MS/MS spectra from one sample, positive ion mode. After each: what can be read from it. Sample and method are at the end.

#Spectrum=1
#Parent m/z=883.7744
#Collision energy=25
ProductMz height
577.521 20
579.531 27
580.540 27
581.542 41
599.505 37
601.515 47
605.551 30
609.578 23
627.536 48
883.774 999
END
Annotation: No annotation. RT 1262 s.

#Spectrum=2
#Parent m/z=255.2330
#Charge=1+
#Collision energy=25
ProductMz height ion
81.071 711 C6H9+ (C10H22O2 lost)
83.087 883 C6H11+ (C10H20O2 lost)
95.087 913 C7H11+ (C9H20O2 lost)
109.102 657 C8H13+ (C8H18O2 lost)
121.102 705 C9H13+ (C7H18O2 lost)
135.117 939 C10H15+ (C6H16O2 lost)
149.133 841
219.211 999
237.222 610
255.233 611 C16H31O2+ precursor
END
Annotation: Composition C16H31O2+; not identified further. Class: Fatty Acyls. Estimated probability 1.00. RT 1144 s.

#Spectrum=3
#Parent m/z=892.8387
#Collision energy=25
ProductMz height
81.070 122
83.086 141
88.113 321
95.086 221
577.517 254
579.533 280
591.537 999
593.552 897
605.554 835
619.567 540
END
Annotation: Composition C56H110NO6+; not identified further. A better scan would help confirm this. RT 1154 s.

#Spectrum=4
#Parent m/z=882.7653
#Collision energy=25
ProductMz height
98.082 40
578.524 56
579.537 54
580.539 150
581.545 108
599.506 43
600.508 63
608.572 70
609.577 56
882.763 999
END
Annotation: Composition C55H102NaO6+; not identified further. What was isolated is the M+1 isotope of that ion. RT 1261 s.

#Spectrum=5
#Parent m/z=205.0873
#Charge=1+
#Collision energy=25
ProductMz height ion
149.024 999 C8H5O3+ (C4H8 lost)
END
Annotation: Ion formula probably C12H13O3+. Estimated probability 0.55. RT 1256 s.
Ranked candidates for C12H14O4 [M+H-H2O]+: 0.27 Diethyl phthalate, CCOC(=O)c1ccccc1C(=O)OCC; 0.73 something else

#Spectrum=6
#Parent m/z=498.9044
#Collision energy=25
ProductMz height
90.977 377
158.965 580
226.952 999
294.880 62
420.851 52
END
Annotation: Likely salt cluster ion: C7H3O10F6Na6+. Estimated probability 0.96. RT 1238 s.

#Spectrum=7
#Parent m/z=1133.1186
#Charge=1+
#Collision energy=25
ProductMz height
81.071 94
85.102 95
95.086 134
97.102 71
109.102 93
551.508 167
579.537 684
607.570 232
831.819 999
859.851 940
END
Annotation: Composition C73H146NO6+; not identified further. RT 1143 s.

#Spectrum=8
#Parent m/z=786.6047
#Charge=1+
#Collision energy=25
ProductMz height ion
86.097 44 C5H12N+
184.074 999 C5H15NO4P+
301.538 90
786.602 75 C44H85NO8P+ precursor
END
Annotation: Composition C44H85NO8P+; not identified further. Class: Glycerophospholipids. Estimated probability 1.00. RT 1262 s.

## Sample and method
Species: Mus musculus
Instrument: Thermo Q Exactive Plus Orbitrap
Run details: material: liver; genotype: LBP overexpression knock-in (LBP KI/KI); time: 16 weeks; method: positive mode, reversed phase C18; treatment: normal diet
Dataset: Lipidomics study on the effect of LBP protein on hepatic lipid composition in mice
